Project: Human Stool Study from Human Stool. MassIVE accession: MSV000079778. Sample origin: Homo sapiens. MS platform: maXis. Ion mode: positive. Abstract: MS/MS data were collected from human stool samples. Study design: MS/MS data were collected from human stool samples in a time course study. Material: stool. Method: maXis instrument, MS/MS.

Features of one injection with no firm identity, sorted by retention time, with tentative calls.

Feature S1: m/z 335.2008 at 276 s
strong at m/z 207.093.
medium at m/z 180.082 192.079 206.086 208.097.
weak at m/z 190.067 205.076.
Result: Formula candidates: C15H31N2O4S+ (score 0.27, explains 68%).

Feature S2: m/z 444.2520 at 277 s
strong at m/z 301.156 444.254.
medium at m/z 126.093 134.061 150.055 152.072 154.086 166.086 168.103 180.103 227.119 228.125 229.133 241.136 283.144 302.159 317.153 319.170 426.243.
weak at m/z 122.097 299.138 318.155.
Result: Ion C24H34N3O5+, likely [M+H]+ of C24H33N3O5; structure open. Class: Tetrapyrroles and derivatives. Confidence 0.89.
Assigned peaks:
122.097 C8H12N+
150.055 C8H8NO2+
152.072 C8H10NO2+
154.086 C8H12NO2+
166.086 C9H12NO2+
168.103 C9H14NO2+
227.119 C14H15N2O+
229.133 C14H17N2O+
283.144 C17H19N2O2+
299.138 C17H19N2O3+
317.153 C22H21O2+
319.170 C22H23O2+
444.254 C24H34N3O5+ (precursor)

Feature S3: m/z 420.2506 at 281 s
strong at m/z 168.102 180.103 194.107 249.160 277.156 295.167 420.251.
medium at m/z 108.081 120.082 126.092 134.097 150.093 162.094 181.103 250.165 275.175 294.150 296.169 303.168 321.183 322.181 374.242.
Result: Ion formula probably C22H34N3O5+. Confidence 0.75.
Assigned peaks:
108.081 C7H10N+
126.092 C7H12NO+
134.097 C9H12N+
168.102 C9H14NO2+
180.103 C10H14NO2+
249.160 C14H21N2O2+
275.175 C16H23N2O2+
277.156 C15H21N2O3+
294.150 C19H20NO2+
295.167 C15H23N2O4+
303.168 C17H23N2O3+
322.181 C21H24NO2+ (CH10N2O3 lost)
374.242 C21H32N3O3+ (CH2O2 lost)
420.251 C22H34N3O5+ (precursor)

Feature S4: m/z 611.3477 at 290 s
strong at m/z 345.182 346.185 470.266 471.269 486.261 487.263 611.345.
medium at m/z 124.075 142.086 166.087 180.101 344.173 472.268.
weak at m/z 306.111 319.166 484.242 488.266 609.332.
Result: Formula candidates: C30H51N4O7S+ (score 0.16, explains 100%).

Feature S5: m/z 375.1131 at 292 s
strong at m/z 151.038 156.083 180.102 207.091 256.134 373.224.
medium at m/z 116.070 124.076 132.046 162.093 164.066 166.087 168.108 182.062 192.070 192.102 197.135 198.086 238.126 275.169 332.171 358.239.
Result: Formula candidates: C17H19N4O4S+ (score 0.43, explains 82%). By mass alone: 116.070 C5H10NO2+.

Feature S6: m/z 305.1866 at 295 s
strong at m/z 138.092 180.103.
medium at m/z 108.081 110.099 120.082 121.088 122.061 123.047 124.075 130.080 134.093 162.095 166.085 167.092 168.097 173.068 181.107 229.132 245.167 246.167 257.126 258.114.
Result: Ion C17H25N2O3+, likely [M+H]+ of C17H24N2O3; structure open. Confidence 0.77.
Assigned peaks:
108.081 C7H10N+
120.082 C8H10N+
121.088 C8H11N+•
122.061 C7H8NO+
124.075 C7H10NO+
138.092 C8H12NO+
180.103 C10H14NO2+
229.132 C14H17N2O+ (C3H8O2 lost)

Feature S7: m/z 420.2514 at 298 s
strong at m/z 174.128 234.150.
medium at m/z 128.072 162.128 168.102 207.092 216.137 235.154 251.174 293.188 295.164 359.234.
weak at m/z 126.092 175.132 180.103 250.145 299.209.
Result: Ion formula probably C22H34N3O5+. Confidence 0.76.
Assigned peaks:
126.092 C7H12NO+
128.072 C6H10NO2+
162.128 C11H16N+
168.102 C9H14NO2+
174.128 C12H16N+
180.103 C10H14NO2+
207.092 C14H11N2+
216.137 C14H18NO+
234.150 C14H20NO2+
250.145 C14H20NO3+
251.174 C14H23N2O2+
293.188 C16H25N2O3+
295.164 C15H23N2O4+
359.234 C21H31N2O3+ (CH3NO2 lost)

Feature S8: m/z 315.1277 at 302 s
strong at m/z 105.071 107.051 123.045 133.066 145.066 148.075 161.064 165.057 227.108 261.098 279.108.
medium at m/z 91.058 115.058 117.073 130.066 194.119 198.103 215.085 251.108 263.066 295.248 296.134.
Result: Losses from the precursor: 2 H2O to 279.108. By mass alone: 130.066 C9H8N+, 123.045 C7H7O2+.

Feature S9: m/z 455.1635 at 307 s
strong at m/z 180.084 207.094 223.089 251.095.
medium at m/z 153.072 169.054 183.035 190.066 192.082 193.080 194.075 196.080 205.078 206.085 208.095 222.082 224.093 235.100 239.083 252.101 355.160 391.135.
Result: Ion formula probably C22H24ClN6O3+. Confidence 0.64.
Assigned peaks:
190.066 C14H8N+
192.082 C14H10N+
205.078 C13H14Cl+
207.094 C13H16Cl+
223.089 C13H16ClO+
235.100 C13H16ClN2+
239.083 C13H16ClO2+
251.095 C13H16ClN2O+

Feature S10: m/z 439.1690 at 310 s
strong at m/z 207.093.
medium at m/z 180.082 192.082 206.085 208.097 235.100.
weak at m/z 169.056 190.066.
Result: [M+H]+ of C22H23ClN6O2; a weak lead is CC(O)CCc1nc(Cl)c(CO)n1Cc1ccc(-c2ccccc2-c2nn[nH]n2)cc1 or something close to it. Confidence 0.52.
Assigned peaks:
180.082 C13H10N+
190.066 C14H8N+
192.082 C14H10N+
207.093 C13H16Cl+
235.100 C13H16ClN2+
Structure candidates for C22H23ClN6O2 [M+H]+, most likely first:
CC(O)CCc1nc(Cl)c(CO)n1Cc1ccc(-c2ccccc2-c2nn[nH]n2)cc1 (0.28)
CCCC(O)c1nc(Cl)c(CO)n1Cc1ccc(-c2ccccc2-c2nn[nH]n2)cc1 (0.06)
not listed (0.66)

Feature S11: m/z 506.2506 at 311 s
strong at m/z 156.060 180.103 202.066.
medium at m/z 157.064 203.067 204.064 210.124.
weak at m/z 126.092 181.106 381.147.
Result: Formula candidates: C25H36N3O8+ (score 0.09, explains 91%).

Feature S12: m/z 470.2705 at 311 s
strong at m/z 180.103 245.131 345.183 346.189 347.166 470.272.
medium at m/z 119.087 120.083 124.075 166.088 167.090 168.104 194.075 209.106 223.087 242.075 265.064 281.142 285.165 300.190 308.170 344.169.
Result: Unknown.

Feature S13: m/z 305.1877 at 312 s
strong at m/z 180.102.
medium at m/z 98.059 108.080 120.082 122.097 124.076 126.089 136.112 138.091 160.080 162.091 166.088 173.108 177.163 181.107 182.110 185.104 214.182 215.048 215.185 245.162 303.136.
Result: Formula candidates: C17H25N2O3+ (score 0.11, explains 66%). By mass alone: 136.112 C9H14N+, 122.097 C8H12N+, 120.082 C8H10N+, 108.080 C7H10N+.

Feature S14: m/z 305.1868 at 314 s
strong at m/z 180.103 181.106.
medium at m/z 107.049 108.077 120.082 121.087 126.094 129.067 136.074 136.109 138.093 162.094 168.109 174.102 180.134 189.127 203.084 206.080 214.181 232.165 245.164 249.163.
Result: Formula candidates: C17H25N2O3+ (score 0.31, explains 46%). Losses from the precursor: C2H4O2 to 245.164. By mass alone: 121.087 C5H13O3+, 120.082 C8H10N+.

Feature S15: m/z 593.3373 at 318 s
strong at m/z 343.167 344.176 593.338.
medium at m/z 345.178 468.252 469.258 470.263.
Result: Ion C33H45N4O6+, likely [M+H]+ of C33H44N4O6; structure open. Class: Tetrapyrroles and derivatives. Confidence 0.74.
Assigned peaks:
344.176 C22H22N3O+
469.258 C28H37O6+
593.338 C33H45N4O6+ (precursor)
Structure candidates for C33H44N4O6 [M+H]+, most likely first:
CCC1=C(C)C(Cc2[nH]c(C=C3N=C(CC4NC(=O)C(C)C4CC)C(C)=C3CCC(=O)O)c(CCC(=O)O)c2C)NC1=O (in silico) (0.16)
not listed (0.84)
